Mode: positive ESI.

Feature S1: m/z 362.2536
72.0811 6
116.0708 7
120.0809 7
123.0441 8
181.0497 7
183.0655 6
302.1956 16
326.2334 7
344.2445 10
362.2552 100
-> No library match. Formula: undetermined. Mass differences fit H2O to 344.2445, 2 H2O to 326.2334. Low-mass fragments fit 120.0809 C8H10N+, 116.0708 C5H10NO2+, 72.0811 C4H10N+. Elutes at 1.8 min.

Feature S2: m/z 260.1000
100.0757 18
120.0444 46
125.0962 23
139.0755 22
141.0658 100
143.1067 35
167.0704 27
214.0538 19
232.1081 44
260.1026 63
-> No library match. Formula: undetermined. Low-mass fragments fit 141.0658 C6H9N2O2+. Elutes at 1.4 min.

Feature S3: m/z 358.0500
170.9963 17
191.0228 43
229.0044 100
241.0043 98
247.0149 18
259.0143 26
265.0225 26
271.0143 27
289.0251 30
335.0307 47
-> Likely metal adduct ion. Confidence 0.56. Elutes at 0.3 min.

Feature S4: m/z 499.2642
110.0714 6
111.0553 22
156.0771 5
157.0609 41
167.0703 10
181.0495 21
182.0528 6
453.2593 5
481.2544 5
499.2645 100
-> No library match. Formula candidates: C24H39N2O9+, score 0.79. Top candidate: [M+H]+ of C24H38N2O9. If C24H39N2O9+: assigned ions: 481.2544 C24H37N2O8+, 453.2593 C23H37N2O7+, 181.0495 C9H9O4+, 167.0703 C9H11O3+, 157.0609 C6H9N2O3+, 111.0553 C5H7N2O+. Mass differences fit H2O to 481.2544, CH2O2 to 453.2593. Elutes at 2.2 min.

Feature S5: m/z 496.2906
107.0492 100 C7H7O+
108.0525 36
133.0648 62 C9H9O+
134.0681 28
298.1504 26 C11H24NO8+
355.2280 25 C23H31O3+
383.2226 58 C24H31O4+
401.2339 35 C24H33O5+
425.2326 38 C26H33O5+
443.2431 56 C26H35O6+
-> Tentative composition C26H42NO8+. Confidence 0.81. Elutes at 2.4 min.

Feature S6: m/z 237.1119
99.0441 10 C5H7O2+
131.0856 15 C10H11+
159.0806 17 C11H11O+
174.0676 15 C11H10O2+•
189.0910 53 C12H13O2+
201.0547 12
201.0911 20 C13H13O2+
219.0666 33
219.1016 100 C13H15O3+
237.1118 14 C13H17O4+ precursor
-> Likely formula C13H16O4 ([M+H]+, ion C13H17O4+). Confidence 0.89. Elutes at 2.0 min.

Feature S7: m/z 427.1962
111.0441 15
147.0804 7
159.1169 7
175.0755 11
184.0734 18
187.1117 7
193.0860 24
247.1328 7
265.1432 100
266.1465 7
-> Reads as calcium adduct ion (CaC18H33N3O6+). Confidence 0.51. Elutes at 1.9 min.

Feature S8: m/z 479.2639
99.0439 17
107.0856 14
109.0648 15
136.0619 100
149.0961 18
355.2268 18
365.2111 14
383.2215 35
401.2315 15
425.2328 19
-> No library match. Formula: undetermined. Mass differences fit 3 H2O to 425.2328. Low-mass fragments fit 107.0856 C8H11+. Elutes at 2.4 min.

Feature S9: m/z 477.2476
71.0494 30 C4H7O+
99.0440 100 C5H7O2+
157.1013 16 C12H13+
171.1168 25 C13H15+
185.1324 14 C14H17+
199.1480 13 C15H19+
227.1794 30 C17H23+
371.2217 24 C23H31O4+
459.2372 22 C26H35O7+
477.2482 13 C26H37O8+ precursor
-> Likely formula C26H36O8 ([M+H]+, ion C26H37O8+). Confidence 0.87. Elutes at 2.5 min.

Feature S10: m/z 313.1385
70.0653 11 C4H8N+
73.0287 12 C3H5O2+
101.0597 13 C5H9O2+
120.0807 13 C8H10N+
151.0390 25 C8H7O3+
157.0609 16 C6H9N2O3+
166.0530 13 C11H6N2+•
213.0871 34 C9H13N2O4+
227.1027 40 C10H15N2O4+
313.1389 100 C14H21N2O6+ precursor
-> Likely formula C14H20N2O6 ([M+H]+, ion C14H21N2O6+). Confidence 0.79. Elutes at 0.5 min.
Ranked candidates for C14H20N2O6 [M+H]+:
  CC(C)(C)OC(=O)N1CCCC1C(=O)ON1C(=O)CCC1=O (21%)
  something else (79%)

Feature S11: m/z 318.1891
72.0810 13 C4H10N+
86.0965 63 C5H12N+
143.1180 32
148.0604 15 C5H10NO4+
157.1336 10
185.1649 9
201.1234 10
282.1694 8 C15H24NO4+
300.1801 17 C15H26NO5+
318.1911 100 C15H28NO6+ precursor
-> Tentative composition C15H28NO6+. This scan alone may not settle the call. Confidence 0.72. Elutes at 0.5 min.

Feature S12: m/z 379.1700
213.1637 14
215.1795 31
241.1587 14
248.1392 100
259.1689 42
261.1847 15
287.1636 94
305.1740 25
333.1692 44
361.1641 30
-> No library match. Formula: undetermined. Elutes at 2.3 min.

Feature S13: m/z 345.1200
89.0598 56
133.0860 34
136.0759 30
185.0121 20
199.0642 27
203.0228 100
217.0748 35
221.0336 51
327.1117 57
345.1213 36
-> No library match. Formula candidates: C14H22N2O6P+, score 0.68. Top candidate: [M+H]+ of C14H21N2O6P. If C14H22N2O6P+: fragments: 327.1117 C14H20N2O5P+, 221.0336 C6H10N2O5P+, 217.0748 C8H14N2O3P+, 203.0228 C6H8N2O4P+, 185.0121 C6H6N2O3P+, 136.0759 C8H10NO+, 133.0860 C6H13O3+, 89.0598 C4H9O2+. Elutes at 0.9 min.

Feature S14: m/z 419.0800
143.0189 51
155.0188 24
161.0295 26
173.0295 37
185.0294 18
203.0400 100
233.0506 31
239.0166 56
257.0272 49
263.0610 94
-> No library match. Formula: undetermined. Mass differences fit C6H10O5 to 257.0272, C6H12O6 to 239.0166. Elutes at 0.3 min.

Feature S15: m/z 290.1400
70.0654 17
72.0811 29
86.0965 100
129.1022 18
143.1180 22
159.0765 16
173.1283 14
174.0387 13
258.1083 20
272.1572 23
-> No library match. Formula: undetermined. Low-mass fragments fit 86.0965 C5H12N+, 72.0811 C4H10N+, 70.0654 C4H8N+. Elutes at 0.4 min.

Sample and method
Source given for the study: environmental samples
Mass spectrometer: Q Exactive
Preparation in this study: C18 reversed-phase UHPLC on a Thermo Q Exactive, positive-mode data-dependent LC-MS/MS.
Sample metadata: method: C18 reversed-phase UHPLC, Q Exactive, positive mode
Project: EMP 500 Metabolomics
